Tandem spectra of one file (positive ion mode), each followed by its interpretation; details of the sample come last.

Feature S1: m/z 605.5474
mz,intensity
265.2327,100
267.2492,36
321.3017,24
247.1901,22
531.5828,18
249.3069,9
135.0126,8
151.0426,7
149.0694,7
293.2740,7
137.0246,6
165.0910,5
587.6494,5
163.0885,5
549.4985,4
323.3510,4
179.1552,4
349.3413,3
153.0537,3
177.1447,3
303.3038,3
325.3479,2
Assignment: The ion is C39H73O4+. This scan alone may not settle the call. Much of the strong signal is not assigned to this ion. RT 3511 s.

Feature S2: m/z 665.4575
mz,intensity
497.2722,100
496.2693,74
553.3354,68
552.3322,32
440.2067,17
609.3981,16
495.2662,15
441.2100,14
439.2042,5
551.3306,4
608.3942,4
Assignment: Tentative composition C42H64O4P+. The selected precursor is its M+2 isotope peak. RT 3522 s.

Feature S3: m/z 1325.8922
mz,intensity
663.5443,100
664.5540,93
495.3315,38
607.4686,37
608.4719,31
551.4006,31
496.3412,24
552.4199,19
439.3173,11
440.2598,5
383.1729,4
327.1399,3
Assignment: Tentative composition C84H127O8P2+. This ion alone may not settle the call. Much of the strong signal is not assigned to this ion. RT 3528 s.

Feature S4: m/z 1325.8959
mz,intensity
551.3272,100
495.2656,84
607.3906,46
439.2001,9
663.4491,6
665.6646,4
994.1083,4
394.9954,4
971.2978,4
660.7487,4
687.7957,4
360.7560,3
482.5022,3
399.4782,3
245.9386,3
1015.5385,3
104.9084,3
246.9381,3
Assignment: The ion is C84H127O8P2+. This ion alone may not settle the call. Much of the strong signal is not assigned to this ion. RT 3528 s.

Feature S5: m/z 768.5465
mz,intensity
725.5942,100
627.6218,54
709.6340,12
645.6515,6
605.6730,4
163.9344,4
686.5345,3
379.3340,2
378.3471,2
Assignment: The ion is C41H80NNaO8P+. This scan alone may not settle the call. Much of the strong signal is not assigned to this ion. RT 3531 s.

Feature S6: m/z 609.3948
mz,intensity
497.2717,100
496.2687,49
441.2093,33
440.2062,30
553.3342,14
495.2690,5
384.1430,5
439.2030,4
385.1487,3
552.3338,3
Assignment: Tentative composition C38H56O4P+. The selected precursor is its M+2 isotope peak. RT 3532 s.

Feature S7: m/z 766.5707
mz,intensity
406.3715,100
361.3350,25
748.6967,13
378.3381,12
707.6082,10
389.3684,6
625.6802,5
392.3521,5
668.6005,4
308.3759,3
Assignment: Tentative composition C44H81NO7P+. This scan alone may not settle the call. Confidence 0.77. RT 3543 s.
Peak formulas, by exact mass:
361.3350 C24H43NO+•
378.3381 C24H44NO2+
392.3521 C25H46NO2+
668.6005 C44H78NO3+ (loss of H3PO4)

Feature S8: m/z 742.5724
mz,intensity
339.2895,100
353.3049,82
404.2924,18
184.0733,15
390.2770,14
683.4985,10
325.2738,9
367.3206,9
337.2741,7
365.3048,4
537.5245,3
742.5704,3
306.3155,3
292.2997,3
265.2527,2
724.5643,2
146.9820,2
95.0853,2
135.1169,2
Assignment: Tentative composition C42H81NO7P+. RT 3552 s.
Peak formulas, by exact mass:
184.0733 C5H15NO4P+
325.2738 C20H37O3+
337.2741 C21H37O3+
339.2895 C21H39O3+
353.3049 C22H41O3+
365.3048 C23H41O3+
367.3206 C23H43O3+
390.2770 C20H41NO4P+
404.2924 C21H43NO4P+
683.4985 C39H72O7P+ (loss of C3H9N)
742.5704 precursor

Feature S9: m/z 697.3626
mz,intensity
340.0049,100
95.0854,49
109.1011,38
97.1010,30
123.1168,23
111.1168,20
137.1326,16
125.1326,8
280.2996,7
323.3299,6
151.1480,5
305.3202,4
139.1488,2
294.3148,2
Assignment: Low-mass fragments fit 151.1480 C11H19+, 137.1326 C10H17+, 125.1326 C9H17+, 123.1168 C9H15+, 111.1168 C8H15+, 109.1011 C8H13+, 97.1010 C7H13+, 95.0854 C7H11+. RT 3557 s.

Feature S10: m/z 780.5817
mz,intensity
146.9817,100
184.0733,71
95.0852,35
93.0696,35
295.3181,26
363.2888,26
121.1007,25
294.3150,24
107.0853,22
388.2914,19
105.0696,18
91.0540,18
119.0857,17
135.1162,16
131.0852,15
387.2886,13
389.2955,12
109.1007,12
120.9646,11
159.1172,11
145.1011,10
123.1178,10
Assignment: Low-mass fragments fit 159.1172 C12H15+, 145.1011 C11H13+, 135.1162 C10H15+, 131.0852 C10H11+, 121.1007 C9H13+, 119.0857 C9H11+, 109.1007 C8H13+, 107.0853 C8H11+, 105.0696 C8H9+, 95.0852 C7H11+, 93.0696 C7H9+, 91.0540 C7H7+. Often a marker: 91.0540 (benzyl or tropylium); isomers are possible. RT 3557 s.

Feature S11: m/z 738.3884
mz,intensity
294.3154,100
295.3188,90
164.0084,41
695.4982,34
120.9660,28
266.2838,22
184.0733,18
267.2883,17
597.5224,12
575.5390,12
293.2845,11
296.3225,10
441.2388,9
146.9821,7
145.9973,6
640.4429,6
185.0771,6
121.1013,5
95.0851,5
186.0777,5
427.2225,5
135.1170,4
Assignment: Low-mass fragments fit 121.1013 C9H13+, 95.0851 C7H11+. RT 3566 s.

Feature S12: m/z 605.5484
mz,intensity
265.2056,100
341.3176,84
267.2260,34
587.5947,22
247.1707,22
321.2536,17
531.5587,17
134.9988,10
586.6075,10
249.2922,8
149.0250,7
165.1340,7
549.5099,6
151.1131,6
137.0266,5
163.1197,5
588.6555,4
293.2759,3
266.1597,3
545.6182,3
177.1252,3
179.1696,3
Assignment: The ion is C39H73O4+. This scan alone may not settle the call. Much of the strong signal is not assigned to this ion. RT 3574 s.

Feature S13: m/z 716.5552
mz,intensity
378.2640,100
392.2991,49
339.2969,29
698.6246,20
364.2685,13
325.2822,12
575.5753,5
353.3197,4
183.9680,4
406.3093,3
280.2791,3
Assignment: Tentative composition C40H79NO7P+. RT 3577 s.

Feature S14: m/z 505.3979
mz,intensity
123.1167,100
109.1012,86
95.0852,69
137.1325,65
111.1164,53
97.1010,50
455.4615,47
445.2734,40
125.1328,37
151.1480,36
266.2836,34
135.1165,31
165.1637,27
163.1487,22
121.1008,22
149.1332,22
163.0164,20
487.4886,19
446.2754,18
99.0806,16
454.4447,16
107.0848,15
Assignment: Tentative composition C30H53N2O4+. This scan alone may not settle the call. Confidence 0.67. RT 3583 s.
Peak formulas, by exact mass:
95.0852 C7H11+
97.1010 C7H13+
99.0806 C6H11O+
107.0848 C8H11+
109.1012 C8H13+
111.1164 C8H15+
121.1008 C9H13+
123.1167 C9H15+
125.1328 C9H17+
135.1165 C10H15+
137.1325 C10H17+
149.1332 C11H17+
151.1480 C11H19+
163.1487 C12H19+
165.1637 C12H21+
266.2836 C18H36N+

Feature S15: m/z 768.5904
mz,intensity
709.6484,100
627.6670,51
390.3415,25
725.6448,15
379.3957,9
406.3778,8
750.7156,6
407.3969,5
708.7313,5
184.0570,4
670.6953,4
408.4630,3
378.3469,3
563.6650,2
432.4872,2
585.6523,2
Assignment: Tentative composition C44H83NO7P+. This scan alone may not settle the call. Much of the strong signal is not assigned to this ion. RT 3592 s.

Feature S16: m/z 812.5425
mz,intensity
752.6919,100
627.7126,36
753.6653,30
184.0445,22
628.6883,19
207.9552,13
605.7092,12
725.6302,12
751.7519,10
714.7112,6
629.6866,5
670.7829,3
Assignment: Tentative composition C44H79NO10P+. This scan alone may not settle the call. Much of the strong signal is not assigned to this ion. RT 3594 s.

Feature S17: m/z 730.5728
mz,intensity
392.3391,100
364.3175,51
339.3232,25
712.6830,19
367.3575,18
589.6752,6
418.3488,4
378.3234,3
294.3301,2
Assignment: The ion is C41H81NO7P+. This scan alone may not settle the call. RT 3600 s.

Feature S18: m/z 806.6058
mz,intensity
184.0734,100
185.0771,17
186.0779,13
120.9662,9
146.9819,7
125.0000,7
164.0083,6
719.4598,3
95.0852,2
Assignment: Tentative composition C47H85NO7P+. Class: Glycerophospholipids. This scan alone may not settle the call. Confidence 0.88. RT 3603 s.
Peak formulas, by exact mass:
125.0000 C2H6O4P+
184.0734 C5H15NO4P+

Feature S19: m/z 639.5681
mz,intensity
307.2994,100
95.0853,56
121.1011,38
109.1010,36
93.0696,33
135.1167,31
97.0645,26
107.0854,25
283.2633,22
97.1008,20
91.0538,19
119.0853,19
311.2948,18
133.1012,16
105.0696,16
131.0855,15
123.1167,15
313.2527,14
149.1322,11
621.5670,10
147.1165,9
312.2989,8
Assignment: Tentative composition C43H75O3+. RT 3608 s.
Peak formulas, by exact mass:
91.0538 C7H7+
93.0696 C7H9+
95.0853 C7H11+
97.0645 C6H9O+
97.1008 C7H13+
105.0696 C8H9+
107.0854 C8H11+
109.1010 C8H13+
119.0853 C9H11+
121.1011 C9H13+
123.1167 C9H15+
131.0855 C10H11+
133.1012 C10H13+
135.1167 C10H15+
147.1165 C11H15+
149.1322 C11H17+
283.2633 C18H35O2+
307.2994 C21H39O+
311.2948 C20H39O2+
313.2527 C22H33O+

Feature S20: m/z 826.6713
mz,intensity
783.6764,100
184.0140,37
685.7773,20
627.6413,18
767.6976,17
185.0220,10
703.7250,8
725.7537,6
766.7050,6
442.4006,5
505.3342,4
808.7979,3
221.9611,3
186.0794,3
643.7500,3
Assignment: Tentative composition C48H92NO9+. This scan alone may not settle the call. RT 3618 s.

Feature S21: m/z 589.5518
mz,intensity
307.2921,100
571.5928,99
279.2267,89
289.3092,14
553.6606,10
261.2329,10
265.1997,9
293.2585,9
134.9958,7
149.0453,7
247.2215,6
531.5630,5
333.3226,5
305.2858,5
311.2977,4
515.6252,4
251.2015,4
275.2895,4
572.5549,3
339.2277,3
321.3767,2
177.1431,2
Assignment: The ion is C39H73O3+. This scan alone may not settle the call. Much of the strong signal is not assigned to this ion. RT 3618 s.

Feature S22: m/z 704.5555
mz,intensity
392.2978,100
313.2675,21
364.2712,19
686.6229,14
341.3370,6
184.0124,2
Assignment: The ion is C39H79NO7P+. This scan alone may not settle the call. RT 3627 s.

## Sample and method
Organism: Homo sapiens
Acquired on: LTQ Orbitrap Velos
Preparation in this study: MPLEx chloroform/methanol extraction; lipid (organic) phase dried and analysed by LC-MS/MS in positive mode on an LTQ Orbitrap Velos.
Time: 0 hours
Material: Calu-3 2B4 cells
Method: lipidomics, positive mode
Treatment: MERS-CoV delta4b mutant infection
Dataset: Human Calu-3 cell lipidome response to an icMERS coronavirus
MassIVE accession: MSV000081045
